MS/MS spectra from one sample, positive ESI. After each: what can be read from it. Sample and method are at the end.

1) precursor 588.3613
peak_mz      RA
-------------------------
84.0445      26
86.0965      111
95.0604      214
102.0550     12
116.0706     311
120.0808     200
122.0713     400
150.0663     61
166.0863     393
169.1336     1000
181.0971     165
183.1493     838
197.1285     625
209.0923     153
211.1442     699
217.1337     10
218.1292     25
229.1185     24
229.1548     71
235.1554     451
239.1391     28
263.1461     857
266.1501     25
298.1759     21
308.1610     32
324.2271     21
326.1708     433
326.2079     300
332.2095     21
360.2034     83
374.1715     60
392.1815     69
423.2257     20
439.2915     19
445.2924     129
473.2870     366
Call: Fragments with one fitting formula: 169.1336 C9H17N2O+, 122.0713 C6H8N3+, 120.0808 C8H10N+, 116.0706 C5H10NO2+, 95.0604 C5H7N2+, 86.0965 C5H12N+. It comes off at 146 s.

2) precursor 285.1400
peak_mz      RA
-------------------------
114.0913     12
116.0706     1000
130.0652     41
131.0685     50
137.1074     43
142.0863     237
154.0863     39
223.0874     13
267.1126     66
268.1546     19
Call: Fragments with one fitting formula: 142.0863 C7H12NO2+. It comes off at 146 s.

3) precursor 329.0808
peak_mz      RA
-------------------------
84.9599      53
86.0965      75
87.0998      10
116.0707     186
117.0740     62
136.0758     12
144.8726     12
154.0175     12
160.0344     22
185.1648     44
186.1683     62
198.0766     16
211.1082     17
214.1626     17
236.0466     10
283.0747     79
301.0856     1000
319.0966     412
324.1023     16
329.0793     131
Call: Precursor loses CO to 301.0856. Fragments with one fitting formula: 116.0707 C5H10NO2+, 86.0965 C5H12N+. It comes off at 146 s.

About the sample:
Organism or sample type: Bacillus
Acquired on: Q Exactive
Strain: 6639
Medium: M solid medium
Setting: 37 C incubation
Study: Bacillus 6639
